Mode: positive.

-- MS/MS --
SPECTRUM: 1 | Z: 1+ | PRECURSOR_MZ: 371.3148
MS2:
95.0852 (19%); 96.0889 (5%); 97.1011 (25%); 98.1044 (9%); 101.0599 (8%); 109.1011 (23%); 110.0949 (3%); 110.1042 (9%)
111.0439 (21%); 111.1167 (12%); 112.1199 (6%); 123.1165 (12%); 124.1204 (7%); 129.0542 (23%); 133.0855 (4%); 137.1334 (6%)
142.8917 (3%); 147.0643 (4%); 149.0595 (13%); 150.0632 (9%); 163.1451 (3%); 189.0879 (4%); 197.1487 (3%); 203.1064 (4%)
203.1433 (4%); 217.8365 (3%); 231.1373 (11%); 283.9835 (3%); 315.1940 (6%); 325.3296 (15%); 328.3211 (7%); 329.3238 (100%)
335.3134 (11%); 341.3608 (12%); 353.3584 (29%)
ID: Ion formula C22H43O4+; adduct and structure open. This scan alone may not settle the call. tR 36.0 min.

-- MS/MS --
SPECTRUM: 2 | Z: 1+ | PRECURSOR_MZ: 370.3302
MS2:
93.0699 (2%); 95.0855 (27%) <C7H11+>; 97.1012 (41%) <C7H13+>; 99.0805 (7%) <C6H11O+>; 100.0758 (2%); 109.1011 (25%) <C8H13+>; 111.1168 (23%) <C8H15+>; 113.0960 (7%) <C7H13O+>
121.1017 (2%); 123.1167 (16%) <C9H15+>; 125.1326 (4%) <C9H17+>; 127.1117 (6%) <C8H15O+>; 135.1165 (3%); 137.1322 (9%) <C10H17+>; 141.1270 (3%); 146.0807 (2%)
149.0595 (9%); 150.0632 (5%); 151.1475 (4%); 155.1429 (2%); 165.1634 (3%); 240.2674 (2%); 270.3153 (3%); 300.3151 (2%)
305.3199 (6%); 310.3474 (2%); 323.3310 (4%); 324.3254 (11%) <C21H42NO+ (CH2O2 lost)>; 325.3302 (3%); 328.0799 (2%); 328.3204 (100%) <C20H42NO2+ (C2H2O lost)>; 334.3103 (13%) <C22H40NO+ (2 H2O lost)>
339.3241 (2%); 340.3571 (5%); 352.3552 (22%); 370.3348 (49%) <C22H44NO3+ precursor>
ID: Ion C22H44NO3+, likely [M+H]+ of C22H43NO3; structure open. Confidence 0.80. tR 36.2 min.

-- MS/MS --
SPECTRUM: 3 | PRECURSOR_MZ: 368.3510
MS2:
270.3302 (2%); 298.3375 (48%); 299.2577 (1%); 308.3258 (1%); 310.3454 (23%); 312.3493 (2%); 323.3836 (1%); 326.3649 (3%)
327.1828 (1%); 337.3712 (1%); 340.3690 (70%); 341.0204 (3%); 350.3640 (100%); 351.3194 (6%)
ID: Ion formula C23H46NO2+; adduct and structure open. This scan alone may not settle the call. Much of the strong signal is not assigned to this ion. tR 36.2 min.

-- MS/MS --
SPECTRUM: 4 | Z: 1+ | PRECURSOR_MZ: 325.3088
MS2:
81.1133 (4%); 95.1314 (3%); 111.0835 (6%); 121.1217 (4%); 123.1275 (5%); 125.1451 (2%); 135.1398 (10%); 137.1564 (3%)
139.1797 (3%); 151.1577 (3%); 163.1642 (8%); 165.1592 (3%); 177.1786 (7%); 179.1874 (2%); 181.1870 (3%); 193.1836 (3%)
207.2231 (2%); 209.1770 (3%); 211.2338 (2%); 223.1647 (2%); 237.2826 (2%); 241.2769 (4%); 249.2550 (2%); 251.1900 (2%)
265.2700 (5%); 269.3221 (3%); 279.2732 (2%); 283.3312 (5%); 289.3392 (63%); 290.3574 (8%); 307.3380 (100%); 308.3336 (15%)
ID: Ion formula C21H41O2+; adduct and structure open. This scan alone may not settle the call. tR 36.3 min.

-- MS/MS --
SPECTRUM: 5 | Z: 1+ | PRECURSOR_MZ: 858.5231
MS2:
104.9494 (5%); 120.8633 (5%); 161.1548 (5%) <C9H21O2+>; 167.9047 (5%); 184.0727 (62%); 201.1753 (5%); 207.9974 (59%) <C3H8NNaO6P+>; 244.0149 (5%)
281.6910 (5%); 316.7990 (5%); 465.2370 (6%); 487.2215 (10%); 522.1466 (5%) <C22H30NNaO10P+>; 535.0128 (5%); 535.4620 (5%); 651.5303 (8%)
673.5082 (20%); 765.2773 (6%); 771.4871 (100%); 803.8607 (6%)
ID: Tentative composition C46H78NNaO10P+. Likely class: Glycerophospholipids. Confidence 0.80. tR 36.5 min.

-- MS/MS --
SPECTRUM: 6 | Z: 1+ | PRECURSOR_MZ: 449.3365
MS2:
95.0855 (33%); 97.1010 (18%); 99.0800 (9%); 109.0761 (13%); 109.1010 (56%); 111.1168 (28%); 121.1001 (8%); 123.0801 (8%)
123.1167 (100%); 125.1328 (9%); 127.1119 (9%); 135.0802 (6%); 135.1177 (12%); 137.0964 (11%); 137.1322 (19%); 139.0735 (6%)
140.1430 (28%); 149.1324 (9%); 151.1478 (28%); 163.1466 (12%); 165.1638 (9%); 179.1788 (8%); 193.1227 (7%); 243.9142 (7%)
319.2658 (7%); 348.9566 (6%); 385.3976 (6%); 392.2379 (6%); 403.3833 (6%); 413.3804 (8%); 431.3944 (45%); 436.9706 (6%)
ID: Low-mass fragments fit 165.1638 C12H21+, 149.1324 C11H17+, 140.1430 C9H18N+, 135.1177 C10H15+, 125.1328 C9H17+, 111.1168 C8H15+, 109.0761 C6H9N2+, 97.1010 C7H13+, 95.0855 C7H11+. tR 36.7 min.

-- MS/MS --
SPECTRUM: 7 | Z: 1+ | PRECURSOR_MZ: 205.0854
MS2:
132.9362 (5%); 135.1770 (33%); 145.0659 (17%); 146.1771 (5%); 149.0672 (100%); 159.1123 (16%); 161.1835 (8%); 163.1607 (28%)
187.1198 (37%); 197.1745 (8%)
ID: Tentative composition C12H13O3+. This scan alone may not settle the call. Much of the strong signal is not assigned to this ion. tR 36.8 min.

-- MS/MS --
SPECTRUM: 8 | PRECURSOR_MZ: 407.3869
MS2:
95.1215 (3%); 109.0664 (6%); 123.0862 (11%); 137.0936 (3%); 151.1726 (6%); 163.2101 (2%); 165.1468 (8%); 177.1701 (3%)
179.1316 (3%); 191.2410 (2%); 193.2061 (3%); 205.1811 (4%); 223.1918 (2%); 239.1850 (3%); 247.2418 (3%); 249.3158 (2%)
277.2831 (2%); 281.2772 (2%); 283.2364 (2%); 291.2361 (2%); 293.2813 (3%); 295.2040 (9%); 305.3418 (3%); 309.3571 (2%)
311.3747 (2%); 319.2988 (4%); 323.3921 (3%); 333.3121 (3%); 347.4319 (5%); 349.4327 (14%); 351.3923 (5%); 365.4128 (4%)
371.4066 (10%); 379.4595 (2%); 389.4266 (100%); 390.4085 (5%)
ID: Ion formula C27H51O2+; adduct and structure open. This scan alone may not settle the call. Much of the strong signal is not assigned to this ion. tR 36.9 min.

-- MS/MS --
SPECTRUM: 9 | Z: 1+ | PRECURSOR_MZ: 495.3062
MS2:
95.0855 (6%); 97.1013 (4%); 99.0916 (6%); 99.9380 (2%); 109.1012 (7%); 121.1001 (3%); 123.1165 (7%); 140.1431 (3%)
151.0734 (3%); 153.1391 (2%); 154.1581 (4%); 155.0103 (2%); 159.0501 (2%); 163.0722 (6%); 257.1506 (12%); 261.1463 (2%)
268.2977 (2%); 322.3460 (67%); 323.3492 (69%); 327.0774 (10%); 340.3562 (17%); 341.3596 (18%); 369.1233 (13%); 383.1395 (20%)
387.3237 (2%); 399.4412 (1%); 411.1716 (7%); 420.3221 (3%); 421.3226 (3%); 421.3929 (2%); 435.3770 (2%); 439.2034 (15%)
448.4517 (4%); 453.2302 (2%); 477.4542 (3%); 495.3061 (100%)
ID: Low-mass fragments fit 154.1581 C10H20N+, 109.1012 C8H13+, 99.0916 C5H11N2+, 97.1013 C7H13+. tR 36.9 min.

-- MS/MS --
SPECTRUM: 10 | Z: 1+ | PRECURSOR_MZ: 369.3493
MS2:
95.0854 (6%) <C7H11+>; 97.1011 (2%) <C7H13+>; 109.1010 (7%) <C8H13+>; 111.1165 (3%) <C8H15+>; 121.1009 (3%) <C9H13+>; 123.1167 (4%) <C9H15+>; 133.1011 (3%) <C10H13+>; 135.1165 (11%) <C10H15+>
137.1323 (2%) <C10H17+>; 147.1164 (14%) <C11H15+>; 149.1321 (5%) <C11H17+>; 161.1321 (14%) <C12H17+>; 163.1478 (3%) <C12H19+>; 165.1634 (2%) <C12H21+>; 175.1476 (6%) <C13H19+ (C14H26 lost)>; 189.1632 (5%) <C14H21+ (C13H24 lost)>
193.1943 (2%) <C14H25+ (C13H20 lost)>; 201.1628 (2%) <C15H21+ (C12H24 lost)>; 203.1786 (5%) <C15H23+ (C12H22 lost)>; 205.1945 (2%) <C15H25+ (C12H20 lost)>; 215.1788 (5%) <C16H23+ (C11H22 lost)>; 217.1944 (2%) <C16H25+ (C11H20 lost)>; 219.2100 (2%) <C16H27+ (C11H18 lost)>; 229.1942 (3%) <C17H25+ (C10H20 lost)>
233.2256 (4%) <C17H29+ (C10H16 lost)>; 243.2100 (6%) <C18H27+ (C9H18 lost)>; 245.2259 (2%) <C18H29+ (C9H16 lost)>; 247.2415 (3%) <C18H31+ (C9H14 lost)>; 257.2253 (5%) <C19H29+ (C8H16 lost)>; 259.2411 (6%) <C19H31+ (C8H14 lost)>; 273.2567 (3%) <C20H33+ (C7H12 lost)>; 287.2726 (4%) <C21H35+ (C6H10 lost)>
310.3098 (2%); 324.3253 (12%); 327.0777 (2%); 369.3516 (100%) <C27H45+ precursor>
ID: Tentative composition C27H45+. Confidence 0.80. tR 37.2 min.

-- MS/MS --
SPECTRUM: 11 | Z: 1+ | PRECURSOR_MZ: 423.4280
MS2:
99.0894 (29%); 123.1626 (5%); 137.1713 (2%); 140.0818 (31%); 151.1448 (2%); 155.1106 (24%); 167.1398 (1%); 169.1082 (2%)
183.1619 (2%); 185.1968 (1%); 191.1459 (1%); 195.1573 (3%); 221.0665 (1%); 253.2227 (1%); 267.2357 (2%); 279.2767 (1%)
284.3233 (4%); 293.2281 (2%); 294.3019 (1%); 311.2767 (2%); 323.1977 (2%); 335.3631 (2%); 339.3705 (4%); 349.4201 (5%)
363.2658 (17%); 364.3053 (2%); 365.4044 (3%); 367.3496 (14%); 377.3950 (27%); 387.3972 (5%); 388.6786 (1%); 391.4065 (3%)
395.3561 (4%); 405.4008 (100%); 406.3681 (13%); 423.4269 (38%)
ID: Tentative composition C27H55N2O+. This scan alone may not settle the call. Much of the strong signal is not assigned to this ion. tR 37.3 min.

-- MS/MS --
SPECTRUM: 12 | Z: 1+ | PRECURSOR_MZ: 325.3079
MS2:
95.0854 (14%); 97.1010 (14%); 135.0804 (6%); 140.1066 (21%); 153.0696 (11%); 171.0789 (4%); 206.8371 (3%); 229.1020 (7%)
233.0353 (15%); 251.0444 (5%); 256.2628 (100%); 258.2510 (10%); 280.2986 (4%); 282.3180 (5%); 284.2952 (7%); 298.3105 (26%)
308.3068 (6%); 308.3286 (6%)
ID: Tentative composition C21H41O2+. This scan alone may not settle the call. Much of the strong signal is not assigned to this ion. tR 37.3 min.

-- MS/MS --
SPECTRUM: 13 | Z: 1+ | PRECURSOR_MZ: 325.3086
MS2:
95.0855 (34%) <C7H11+>; 97.1011 (23%) <C7H13+>; 109.1011 (34%) <C8H13+>; 111.1162 (17%) <C8H15+>; 123.1165 (27%) <C9H15+>; 135.0799 (36%); 151.1492 (12%) <C11H19+ (C10H22O2 lost)>; 208.2235 (12%)
257.2467 (100%) <C16H33O2+ (C5H8 lost)>; 282.3155 (34%); 283.3191 (24%); 307.2979 (15%) <C21H39O+ (H2O lost)>
ID: Ion C21H41O2+, likely [M+H]+ of C21H40O2; structure open. Confidence 0.71. tR 37.5 min.

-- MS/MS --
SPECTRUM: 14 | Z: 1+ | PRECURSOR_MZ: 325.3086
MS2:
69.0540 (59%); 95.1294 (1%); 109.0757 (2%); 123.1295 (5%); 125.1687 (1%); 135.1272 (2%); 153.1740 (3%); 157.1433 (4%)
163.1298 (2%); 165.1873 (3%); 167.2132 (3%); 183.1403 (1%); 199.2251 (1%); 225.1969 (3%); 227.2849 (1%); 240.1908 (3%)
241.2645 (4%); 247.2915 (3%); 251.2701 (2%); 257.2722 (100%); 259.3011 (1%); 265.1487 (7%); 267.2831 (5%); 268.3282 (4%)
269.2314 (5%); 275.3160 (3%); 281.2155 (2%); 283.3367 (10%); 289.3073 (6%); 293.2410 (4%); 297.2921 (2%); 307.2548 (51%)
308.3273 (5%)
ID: Tentative composition C21H41O2+. This scan alone may not settle the call. tR 37.5 min.

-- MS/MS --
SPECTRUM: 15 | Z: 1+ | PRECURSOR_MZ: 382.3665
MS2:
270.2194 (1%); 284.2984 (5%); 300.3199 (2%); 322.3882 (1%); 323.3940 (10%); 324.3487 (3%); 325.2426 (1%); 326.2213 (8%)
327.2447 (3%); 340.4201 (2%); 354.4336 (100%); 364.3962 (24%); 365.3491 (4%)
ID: Tentative composition C24H48NO2+. Much of the strong signal is not assigned to this ion. tR 37.7 min.

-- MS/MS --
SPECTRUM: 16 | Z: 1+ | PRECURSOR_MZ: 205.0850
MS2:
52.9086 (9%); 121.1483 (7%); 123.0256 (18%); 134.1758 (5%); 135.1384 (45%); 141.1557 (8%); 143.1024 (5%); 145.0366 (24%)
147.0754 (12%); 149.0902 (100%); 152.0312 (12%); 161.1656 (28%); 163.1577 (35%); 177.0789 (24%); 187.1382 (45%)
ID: Ion formula C12H13O3+; adduct and structure open. This scan alone may not settle the call. Much of the strong signal is not assigned to this ion. tR 37.8 min.

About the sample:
Organism or sample type: Homo sapiens
Acquired on: LTQ Orbitrap Velos
Study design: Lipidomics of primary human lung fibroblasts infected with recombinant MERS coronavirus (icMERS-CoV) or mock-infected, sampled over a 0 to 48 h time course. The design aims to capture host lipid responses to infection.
Material: primary lung fibroblasts
Method: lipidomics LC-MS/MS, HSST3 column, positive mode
Treatment: mock infection (control)
Time: 24 h
Title: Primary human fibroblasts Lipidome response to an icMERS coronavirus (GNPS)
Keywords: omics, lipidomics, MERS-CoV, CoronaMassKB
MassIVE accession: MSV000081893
